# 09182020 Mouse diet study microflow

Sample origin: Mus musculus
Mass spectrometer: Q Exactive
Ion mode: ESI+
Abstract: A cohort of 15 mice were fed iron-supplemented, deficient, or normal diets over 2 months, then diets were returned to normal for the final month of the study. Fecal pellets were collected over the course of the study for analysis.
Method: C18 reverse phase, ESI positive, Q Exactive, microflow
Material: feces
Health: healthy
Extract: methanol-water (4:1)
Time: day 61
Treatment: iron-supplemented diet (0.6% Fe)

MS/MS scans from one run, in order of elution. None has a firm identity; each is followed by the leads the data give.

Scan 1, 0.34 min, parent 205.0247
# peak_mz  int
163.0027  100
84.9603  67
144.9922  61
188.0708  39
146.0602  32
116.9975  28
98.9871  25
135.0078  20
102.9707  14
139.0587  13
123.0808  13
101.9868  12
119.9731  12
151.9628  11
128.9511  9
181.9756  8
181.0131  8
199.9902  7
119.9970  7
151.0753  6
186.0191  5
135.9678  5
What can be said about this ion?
Likely calcium adduct ion: CaC3H9N4O4+. (p = 0.65)

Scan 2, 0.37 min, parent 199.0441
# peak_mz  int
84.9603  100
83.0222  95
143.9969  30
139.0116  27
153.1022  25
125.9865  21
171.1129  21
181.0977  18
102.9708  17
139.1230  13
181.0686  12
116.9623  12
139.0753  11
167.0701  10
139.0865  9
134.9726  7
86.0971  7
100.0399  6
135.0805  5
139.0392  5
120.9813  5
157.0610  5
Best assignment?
The ion is C4H8N4NaO4+.

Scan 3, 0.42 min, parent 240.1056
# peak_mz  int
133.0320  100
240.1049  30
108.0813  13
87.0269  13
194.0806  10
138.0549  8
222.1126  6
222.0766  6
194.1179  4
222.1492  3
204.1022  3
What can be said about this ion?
Likely formula C12H17NO2S ([M+H]+, ion C12H18NO2S+). Likely class: Carboxylic acids and derivatives. (p = 0.89).
Peaks:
- 87.0269 C4H7S+
- 108.0813 C7H10N+
- 133.0320 C5H9O2S+
- 138.0549 C7H8NO2+
- 240.1049 C12H18NO2S+ (precursor)

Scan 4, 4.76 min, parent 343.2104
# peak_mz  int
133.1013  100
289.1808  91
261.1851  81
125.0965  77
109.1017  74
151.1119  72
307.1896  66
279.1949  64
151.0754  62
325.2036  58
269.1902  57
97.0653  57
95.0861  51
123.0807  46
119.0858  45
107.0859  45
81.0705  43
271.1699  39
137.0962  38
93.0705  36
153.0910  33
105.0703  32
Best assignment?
Likely formula C18H30O6 ([M+H]+, ion C18H31O6+). (p = 0.77).
Peaks:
- 81.0705 C6H9+
- 93.0705 C7H9+
- 95.0861 C7H11+
- 97.0653 C6H9O+
- 105.0703 C8H9+
- 107.0859 C8H11+
- 109.1017 C8H13+
- 119.0858 C9H11+
- 123.0807 C8H11O+
- 125.0965 C8H13O+
- 137.0962 C9H13O+
- 151.0754 C9H11O2+
- 151.1119 C10H15O+
- 153.0910 C9H13O2+
- 261.1851 C17H25O2+ (loss of CH6O4)
- 271.1699 C18H23O2+ (loss of H8O4)
- 289.1808 C18H25O3+ (loss of 3 H2O)

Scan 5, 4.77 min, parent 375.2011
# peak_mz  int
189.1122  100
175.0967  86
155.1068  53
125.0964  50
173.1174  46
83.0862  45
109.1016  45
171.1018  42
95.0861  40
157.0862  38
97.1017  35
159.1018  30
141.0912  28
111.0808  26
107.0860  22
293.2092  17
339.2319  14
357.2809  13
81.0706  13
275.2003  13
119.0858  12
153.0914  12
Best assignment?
Ion formula probably C18H31O8+. (p = 0.80).
Peaks:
- 81.0706 C6H9+
- 83.0862 C6H11+
- 95.0861 C7H11+
- 97.1017 C7H13+
- 107.0860 C8H11+
- 109.1016 C8H13+
- 111.0808 C7H11O+
- 119.0858 C9H11+
- 125.0964 C8H13O+
- 141.0912 C8H13O2+
- 153.0914 C9H13O2+
- 155.1068 C9H15O2+
- 157.0862 C8H13O3+
- 159.1018 C8H15O3+
- 171.1018 C9H15O3+
- 173.1174 C9H17O3+
- 175.0967 C8H15O4+
- 189.1122 C9H17O4+

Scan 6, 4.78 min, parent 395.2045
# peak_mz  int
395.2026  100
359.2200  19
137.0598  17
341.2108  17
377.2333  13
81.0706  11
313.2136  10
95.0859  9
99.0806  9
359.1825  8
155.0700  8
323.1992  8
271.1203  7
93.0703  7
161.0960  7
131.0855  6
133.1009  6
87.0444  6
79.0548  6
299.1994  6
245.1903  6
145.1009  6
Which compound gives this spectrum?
By mass alone: 131.0855 C10H11+, 99.0806 C6H11O+, 95.0859 C7H11+, 93.0703 C7H9+, 87.0444 C4H7O2+, 81.0706 C6H9+, 79.0548 C6H7+.

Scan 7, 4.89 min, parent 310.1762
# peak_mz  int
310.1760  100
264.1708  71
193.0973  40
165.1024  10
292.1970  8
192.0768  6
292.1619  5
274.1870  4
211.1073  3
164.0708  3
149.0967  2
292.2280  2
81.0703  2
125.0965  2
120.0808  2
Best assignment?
Likely formula C15H23N3O4 ([M+H]+, ion C15H24N3O4+). A better scan would help confirm this. (p = 0.92).
Peaks:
- 165.1024 C9H13N2O+
- 192.0768 C9H10N3O2+
- 193.0973 C10H13N2O2+
- 264.1708 C14H22N3O2+ (loss of CH2O2)
- 310.1760 C15H24N3O4+ (precursor)

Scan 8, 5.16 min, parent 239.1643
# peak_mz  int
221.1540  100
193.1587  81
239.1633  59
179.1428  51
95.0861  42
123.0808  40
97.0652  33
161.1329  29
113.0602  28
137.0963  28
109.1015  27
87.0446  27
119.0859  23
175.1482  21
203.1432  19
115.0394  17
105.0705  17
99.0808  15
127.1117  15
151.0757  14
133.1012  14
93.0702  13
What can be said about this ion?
Neutral losses: H2O to 221.1540, CH2O2 to 193.1587, C2H4O2 to 179.1428, CH2O2 + H2O to 175.1482. By mass alone: 161.1329 C12H17+, 137.0963 C9H13O+, 127.1117 C8H15O+, 123.0808 C8H11O+, 119.0859 C9H11+, 115.0394 C5H7O3+, 113.0602 C6H9O2+, 109.1015 C8H13+, 105.0705 C8H9+, 99.0808 C6H11O+, 97.0652 C6H9O+, 95.0861 C7H11+, 93.0702 C7H9+, 87.0446 C4H7O2+.
